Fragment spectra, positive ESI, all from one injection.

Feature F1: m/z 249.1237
peak_list = [(98.9758, 1), (110.9757, 1), (122.0730, 1), (127.0755, 1, "C7H11O2+ loss of C6H6N2O"), (127.9793, 1), (140.9863, 1), (145.9896, 1), (147.0807, 1), (150.0681, 2, "C9H10O2+•"), (158.0975, 1), (161.0963, 10, "C11H13O+ loss of C2H4N2O2"), (166.8668, 14), (187.1233, 3, "C12H15N2+ loss of CH2O3"), (196.1237, 1), (203.1184, 2, "C12H15N2O+ loss of CH2O2"), (204.1215, 1), (205.1327, 1), (217.0986, 1), (221.0339, 1), (225.9023, 2), (225.9460, 1), (231.1135, 18, "C13H15N2O2+ loss of H2O"), (231.1497, 9), (232.0979, 1, "C13H14NO3+ loss of NH3"), (241.0895, 1), (243.9148, 4), (249.1238, 100, "precursor")]
Annotation: Composition C13H17N2O3+; not identified further. A better scan would help confirm this. Confidence 0.97. tR 48 s.

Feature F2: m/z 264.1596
peak_list = [(84.0446, 1, "C4H6NO+ loss of C11H16O2"), (95.0492, 1, "C6H7O+ loss of C9H15NO2"), (100.0752, 1, "C5H10NO+ loss of C10H12O2"), (111.0448, 1, "C6H7O2+ loss of C9H15NO"), (126.0552, 1, "C6H8NO2+ loss of C9H14O"), (129.0549, 1, "C6H9O3+ loss of C9H13N"), (136.0752, 1, "C8H10NO+ loss of C7H12O2"), (144.0661, 3, "C6H10NO3+ loss of C9H12"), (144.0821, 1), (150.1281, 1, "C10H16N+ loss of C5H6O3"), (160.1133, 1), (162.0916, 1, "C10H12NO+ loss of C5H10O2"), (176.1078, 1, "C11H14NO+ loss of C4H8O2"), (178.0874, 1, "C10H12NO2+ loss of C5H10O"), (196.0966, 2, "C10H14NO3+ loss of C5H8"), (200.1074, 1, "C13H14NO+ loss of C2H8O2"), (202.1227, 1, "C13H16NO+ loss of C2H6O2"), (204.1025, 1, "C12H14NO2+ loss of C3H8O"), (204.1387, 1, "C13H18NO+ loss of C2H4O2"), (205.0881, 1), (218.0816, 1), (218.1175, 4, "C13H16NO2+ loss of C2H6O"), (219.1134, 1), (220.1344, 1, "C13H18NO2+ loss of C2H4O"), (222.1139, 1), (228.1025, 1), (232.0974, 1), (232.1177, 2), (236.1276, 1, "C13H18NO3+ loss of C2H4"), (246.0751, 1), (246.1126, 8), (246.1513, 2), (247.1102, 1), (264.1600, 100, "precursor")]
Annotation: Composition C15H22NO3+; not identified further. Confidence 0.95. tR 47 s.

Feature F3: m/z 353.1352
peak_list = [(94.0652, 3, "C6H8N+"), (109.0646, 3, "C7H9O+"), (112.0759, 3, "C6H10NO+"), (182.0812, 4, "C9H12NO3+ loss of C7H9NO4"), (201.0546, 4, "C12H9O3+ loss of C4H12N2O4"), (219.1138, 7, "C12H15N2O2+ loss of C4H6O5"), (225.1277, 3), (227.0715, 3, "C14H11O3+ loss of C2H10N2O4"), (230.1413, 5), (256.7685, 3), (289.0768, 15), (289.1163, 6, "C12H19NO7+•"), (291.0969, 3, "C14H15N2O5+ loss of C2H6O2"), (293.1142, 6, "C14H17N2O5+ loss of C2H4O2"), (307.0930, 5, "C14H15N2O6+ loss of C2H6O"), (307.1281, 7, "C15H19N2O5+ loss of CH2O2"), (317.0743, 7), (317.1128, 16, "C16H17N2O5+ loss of 2 H2O"), (317.1478, 4), (318.0979, 5, "C16H16NO6+ loss of H2O + NH3"), (335.0872, 25), (335.1238, 48, "C16H19N2O6+ loss of H2O"), (335.1616, 12), (353.1350, 100, "precursor")]
Annotation: Ion formula probably C16H21N2O7+. The call may need more than this one scan. Confidence 0.56. tR 47 s.

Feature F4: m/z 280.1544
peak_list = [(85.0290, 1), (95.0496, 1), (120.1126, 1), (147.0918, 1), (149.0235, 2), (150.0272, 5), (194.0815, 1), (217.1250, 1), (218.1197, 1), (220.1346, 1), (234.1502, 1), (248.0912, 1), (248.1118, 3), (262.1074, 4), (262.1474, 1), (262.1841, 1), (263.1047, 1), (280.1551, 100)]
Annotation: Ion formula probably C15H22NO4+. A better scan would help confirm this. tR 48 s.

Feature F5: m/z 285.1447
peak_list = [(97.0284, 1, "C5H5O2+ loss of C8H16N2O3"), (98.0600, 1, "C5H8NO+ loss of C8H13NO4"), (138.0549, 1, "C7H8NO2+ loss of C6H13NO3"), (193.0983, 1, "C10H13N2O2+ loss of C3H8O3"), (195.1128, 2, "C10H15N2O2+ loss of C3H6O3"), (197.0924, 11, "C9H13N2O3+ loss of C4H8O2"), (224.1158, 5, "C11H16N2O3+•"), (225.1235, 5, "C11H17N2O3+ (piece *N=C1CC(O)(CO)CC(NC=CC)=C1OC)"), (226.1315, 4, "C11H18N2O3+•"), (239.1031, 8, "C11H15N2O4+ loss of C2H6O"), (239.1391, 5, "C12H19N2O3+ loss of CH2O2"), (249.1225, 1), (252.1106, 9, "C12H16N2O4+•"), (253.1187, 1, "C12H17N2O4+ loss of CH4O"), (267.0981, 2), (267.1340, 2, "C13H19N2O4+ loss of H2O"), (268.0825, 1), (270.1210, 13, "C12H18N2O5+•"), (285.1444, 100, "precursor")]
Annotation: Likely Palythene, CC=CNC1=C(OC)C(=NCC(=O)O)CC(O)(CO)C1 (C13H20N2O5, [M+H]+). Likely class: Carboxylic acids and derivatives. Confidence 0.76. tR 54 s.
Ranked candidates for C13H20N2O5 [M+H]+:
  0.76 Palythene, CC=CNC1=C(OC)C(=NCC(=O)O)CC(O)(CO)C1
  0.24 not listed

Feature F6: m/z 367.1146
peak_list = [(81.0343, 4, "C5H5O+"), (85.0288, 4, "C4H5O2+"), (97.0288, 5, "C5H5O2+"), (98.0604, 4, "C5H8NO+"), (110.0611, 4, "C6H8NO+"), (111.0444, 6, "C6H7O2+"), (126.0549, 4, "C6H8NO2+"), (127.0394, 5, "C6H7O3+"), (138.0557, 4, "C7H8NO2+"), (152.0709, 4, "C8H10NO2+"), (154.0505, 4, "C7H8NO3+"), (157.1016, 4, "C12H13+"), (169.1008, 4, "C13H13+ loss of C3H6N2O8"), (217.0871, 4, "C13H13O3+ loss of C3H6N2O5"), (229.0856, 4, "C14H13O3+ loss of C2H6N2O5"), (230.0823, 6, "C13H12NO3+ loss of C3H7NO5"), (232.0972, 6, "C13H14NO3+ loss of C3H5NO5"), (247.1065, 6), (258.1109, 5), (275.1039, 5, "C14H15N2O4+ loss of C2H4O4"), (277.1186, 7, "C14H17N2O4+ loss of C2H2O4"), (303.0957, 17, "C12H17NO8+•"), (303.1288, 6), (305.1126, 17, "C15H17N2O5+ loss of CH2O3"), (307.0917, 5, "C14H15N2O6+ loss of C2H4O2"), (321.1107, 27), (322.0905, 5), (331.0907, 12), (331.1268, 5), (332.0778, 6, "C16H14NO7+ loss of H2O + NH3"), (332.1142, 5), (349.0623, 7), (349.1042, 62, "C16H17N2O7+ loss of H2O"), (349.1407, 25), (350.1319, 5), (367.1142, 100, "precursor")]
Annotation: Ion formula probably C16H19N2O8+. A better scan would help confirm this. Confidence 0.89. tR 55 s.

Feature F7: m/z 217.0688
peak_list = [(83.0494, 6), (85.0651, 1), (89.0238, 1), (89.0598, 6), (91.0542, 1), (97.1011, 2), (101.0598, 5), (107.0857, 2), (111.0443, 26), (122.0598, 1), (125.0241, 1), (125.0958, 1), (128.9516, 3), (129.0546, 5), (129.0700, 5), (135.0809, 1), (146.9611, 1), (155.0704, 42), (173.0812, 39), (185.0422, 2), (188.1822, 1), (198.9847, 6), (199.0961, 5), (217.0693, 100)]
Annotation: Composition C7H14NaO6+; not identified further. A better scan would help confirm this. tR 49 s.

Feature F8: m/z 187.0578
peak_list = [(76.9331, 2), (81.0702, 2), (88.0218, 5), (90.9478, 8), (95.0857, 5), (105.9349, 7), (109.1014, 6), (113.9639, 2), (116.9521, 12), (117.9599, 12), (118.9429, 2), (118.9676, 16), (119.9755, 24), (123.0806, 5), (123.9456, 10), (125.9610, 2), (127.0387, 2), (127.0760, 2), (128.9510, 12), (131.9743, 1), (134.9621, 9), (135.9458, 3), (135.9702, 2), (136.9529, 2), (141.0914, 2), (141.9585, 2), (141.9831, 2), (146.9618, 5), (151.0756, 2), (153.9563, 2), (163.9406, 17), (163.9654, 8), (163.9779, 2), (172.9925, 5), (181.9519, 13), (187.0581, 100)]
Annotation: Ion formula probably C6H12NaO5+. A better scan would help confirm this. Much of the strong signal is not assigned to this ion. tR 50 s.

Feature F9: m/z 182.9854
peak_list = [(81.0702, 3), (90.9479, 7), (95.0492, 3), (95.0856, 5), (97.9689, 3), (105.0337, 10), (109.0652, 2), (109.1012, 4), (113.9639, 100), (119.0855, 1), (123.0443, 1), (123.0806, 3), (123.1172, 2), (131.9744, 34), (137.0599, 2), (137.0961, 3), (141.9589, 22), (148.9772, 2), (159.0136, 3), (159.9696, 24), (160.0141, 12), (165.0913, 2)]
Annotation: Reads as iron adduct ion (FeC5H7N2O2+). A better scan would help confirm this. Confidence 0.91. tR 50 s.

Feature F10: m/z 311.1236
peak_list = [(86.0968, 9, "C5H12N+"), (119.0858, 2, "C9H11+ loss of C5H8N2O6"), (131.0856, 3, "C10H11+ loss of C4H8N2O6"), (136.0759, 11, "C8H10NO+ loss of C6H9NO5"), (145.1015, 3, "C11H13+ loss of C3H6N2O6"), (149.0602, 2, "C9H9O2+ loss of C5H10N2O4"), (153.1028, 4, "C8H13N2O+ loss of C6H6O5"), (159.0802, 3, "C11H11O+ loss of C3H8N2O5"), (164.0706, 3, "C9H10NO2+ loss of C5H9NO4"), (166.0875, 2, "C9H12NO2+ loss of C5H7NO4"), (176.0706, 2, "C10H10NO2+ loss of C4H9NO4"), (179.1189, 2, "C10H15N2O+ loss of C4H4O5"), (202.0859, 2, "C12H12NO2+ loss of C2H7NO4"), (203.0700, 3, "C12H11O3+ loss of C2H8N2O3"), (204.0668, 3), (206.0814, 2, "C11H12NO3+ loss of C3H7NO3"), (208.0978, 2, "C11H14NO3+ loss of C3H5NO3"), (221.0921, 2, "C11H13N2O3+ loss of C3H6O3"), (247.1075, 9, "C13H15N2O3+ loss of CH2O2 + H2O"), (248.0917, 4, "C13H14NO4+ loss of CH5NO2"), (249.1241, 5, "C13H17N2O3+ loss of CH2O3"), (249.1599, 3), (252.0862, 3, "C12H14NO5+ loss of C2H5NO"), (265.0760, 2), (265.1193, 14, "C13H17N2O4+ loss of CH2O2"), (266.1009, 3), (267.1333, 3, "C13H19N2O4+ loss of CO2"), (275.1034, 12, "C14H15N2O4+ loss of 2 H2O"), (275.1371, 4), (276.0867, 4, "C14H14NO5+ loss of H2O + NH3"), (279.1353, 5), (293.0797, 3), (293.1137, 44, "C14H17N2O5+ loss of H2O"), (293.1505, 16), (294.0983, 8, "C14H16NO6+ loss of NH3"), (311.1247, 100, "precursor")]
Annotation: C14H19N2O6+; most likely C14H18N2O6 as [M+H]+. No structure assigned. Likely class: Carboxylic acids and derivatives. Confidence 0.84. tR 47 s.

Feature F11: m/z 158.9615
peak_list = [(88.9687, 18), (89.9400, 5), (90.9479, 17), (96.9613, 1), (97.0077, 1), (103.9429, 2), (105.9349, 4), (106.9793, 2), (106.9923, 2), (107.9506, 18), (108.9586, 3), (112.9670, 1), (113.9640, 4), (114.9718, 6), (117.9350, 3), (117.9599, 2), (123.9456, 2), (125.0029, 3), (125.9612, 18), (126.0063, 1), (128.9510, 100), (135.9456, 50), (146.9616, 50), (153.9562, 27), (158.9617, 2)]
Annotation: Likely inorganic or metal-containing ion. Confidence 0.80. tR 32 s.

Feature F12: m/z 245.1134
peak_list = [(80.0861, 1), (99.0441, 1, "C5H7O2+ loss of C5H10N2O3"), (144.0652, 4, "C6H10NO3+ loss of C4H7NO2"), (183.0779, 1), (185.0929, 1, "C8H13N2O3+ (piece *N=C1CC(O)(CO)CC(=N)C1OC)"), (186.1003, 21), (199.1089, 2, "C9H15N2O3+ loss of CH2O2"), (203.1025, 10, "C8H15N2O4+ loss of C2H2O"), (209.0920, 4, "C10H13N2O3+ loss of 2 H2O"), (213.0362, 1), (227.0823, 1), (227.1031, 2, "C10H15N2O4+ loss of H2O"), (230.0902, 15, "C9H14N2O5+•"), (245.1124, 100, "precursor")]
Annotation: Likely palythine, COC1C(=N)CC(O)(CO)CC1=NCC(=O)O (C10H16N2O5, [M+H]+). Confidence 0.83. tR 48 s.
Ranked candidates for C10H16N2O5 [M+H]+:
  0.83 palythine, COC1C(=N)CC(O)(CO)CC1=NCC(=O)O
  0.17 not listed

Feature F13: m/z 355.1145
peak_list = [(91.0576, 7), (110.0606, 7, "C6H8NO+"), (111.0442, 32, "C6H7O2+"), (119.0502, 4, "C8H7O+"), (131.0858, 5, "C10H11+"), (137.0597, 4, "C8H9O2+"), (140.0706, 7, "C7H10NO2+"), (149.0602, 4, "C9H9O2+"), (152.0708, 7, "C8H10NO2+"), (189.0553, 5, "C11H9O3+ loss of C4H10N2O5"), (203.0703, 4, "C12H11O3+ loss of C3H8N2O5"), (220.0992, 4), (229.0496, 4, "C13H9O4+ loss of C2H10N2O4"), (248.0919, 7, "C13H14NO4+ loss of C2H5NO4"), (263.1005, 5), (265.1167, 6), (275.1022, 6, "C14H15N2O4+ loss of CH4O4"), (281.1155, 4), (285.0091, 7), (291.0969, 25, "C14H15N2O5+ loss of CH2O2 + H2O"), (292.0833, 7), (292.1197, 4), (293.1137, 13, "C14H17N2O5+ loss of CH2O3"), (293.1486, 4), (294.0981, 4, "C14H16NO6+ loss of CH3NO2"), (301.0743, 5), (309.1103, 22), (310.0901, 4), (319.0930, 25, "C15H15N2O6+ loss of 2 H2O"), (319.1282, 6), (323.1251, 4), (337.0669, 7), (337.1032, 76, "C15H17N2O7+ loss of H2O"), (337.1409, 21), (338.0876, 6, "C15H16NO8+ loss of NH3"), (355.1139, 100, "precursor")]
Annotation: C15H19N2O8+; most likely C15H18N2O8 as [M+H]+. No structure assigned. A better scan would help confirm this. Confidence 0.77. tR 55 s.

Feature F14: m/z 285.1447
peak_list = [(84.0810, 1, "C5H10N+"), (102.1279, 2, "C6H16N+ loss of C7H5NO5"), (105.0369, 1), (110.0602, 1, "C6H8NO+ loss of C7H13NO4"), (114.0551, 1, "C5H8NO2+ loss of C8H13NO3"), (124.0759, 1, "C7H10NO+ loss of C6H11NO4"), (134.0602, 1), (138.0552, 1, "C7H8NO2+ loss of C6H13NO3"), (138.0920, 1, "C8H12NO+ loss of C5H9NO4"), (177.1026, 1), (178.0863, 1, "C10H12NO2+ loss of C3H9NO3"), (185.0926, 1, "C8H13N2O3+ loss of C5H8O2"), (193.0976, 1, "C10H13N2O2+ loss of C3H8O3"), (195.1129, 2, "C10H15N2O2+ loss of C3H6O3"), (197.0924, 10, "C9H13N2O3+ loss of C4H8O2"), (221.0928, 1), (221.1292, 1, "C12H17N2O2+ loss of CH2O2 + H2O"), (224.1158, 4, "C11H16N2O3+•"), (225.1237, 5, "C11H17N2O3+ (piece *N=C1CC(O)(CO)CC(NC=CC)=C1OC)"), (226.1303, 3), (239.1029, 7, "C11H15N2O4+ loss of C2H6O"), (239.1393, 5, "C12H19N2O3+ loss of CH2O2"), (241.0817, 1, "C10H13N2O5+ loss of C3H8"), (245.1136, 3, "C10H17N2O5+ loss of C3H4"), (249.1249, 1), (252.1107, 7, "C12H16N2O4+•"), (253.1189, 1, "C12H17N2O4+ loss of CH4O"), (267.1008, 1), (267.1342, 2, "C13H19N2O4+ loss of H2O"), (270.1213, 13, "C12H18N2O5+•"), (281.1854, 1), (285.1447, 100, "precursor")]
Annotation: Likely Palythene, CC=CNC1=C(OC)C(=NCC(=O)O)CC(O)(CO)C1 (C13H20N2O5, [M+H]+). Likely class: Carboxylic acids and derivatives. Confidence 0.75. tR 41 s.
Ranked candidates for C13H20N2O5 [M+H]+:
  0.75 Palythene, CC=CNC1=C(OC)C(=NCC(=O)O)CC(O)(CO)C1
  0.25 not listed

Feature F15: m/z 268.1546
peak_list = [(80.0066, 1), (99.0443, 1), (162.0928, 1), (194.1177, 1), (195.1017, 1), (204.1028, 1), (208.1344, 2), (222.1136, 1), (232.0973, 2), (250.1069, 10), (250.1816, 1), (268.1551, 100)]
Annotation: Ion formula probably C14H22NO4+. tR 48 s.

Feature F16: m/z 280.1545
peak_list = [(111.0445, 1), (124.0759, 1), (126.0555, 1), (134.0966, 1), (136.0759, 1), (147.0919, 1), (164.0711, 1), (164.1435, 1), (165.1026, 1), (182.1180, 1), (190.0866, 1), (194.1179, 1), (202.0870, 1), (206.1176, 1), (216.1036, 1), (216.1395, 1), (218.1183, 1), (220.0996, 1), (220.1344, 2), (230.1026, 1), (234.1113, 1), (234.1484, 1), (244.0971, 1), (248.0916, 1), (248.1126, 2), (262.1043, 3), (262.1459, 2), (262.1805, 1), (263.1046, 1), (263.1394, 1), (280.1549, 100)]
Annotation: Ion formula probably C15H22NO4+. A better scan would help confirm this. tR 42 s.

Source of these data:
Source given for the study: environmental samples
MS platform: Q-Exactive
Preparation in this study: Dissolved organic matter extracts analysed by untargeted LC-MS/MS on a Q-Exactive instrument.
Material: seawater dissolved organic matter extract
Method: Q-Exactive LC-MS/MS
Study: DOM Scripps Pier - 02162016
Tags: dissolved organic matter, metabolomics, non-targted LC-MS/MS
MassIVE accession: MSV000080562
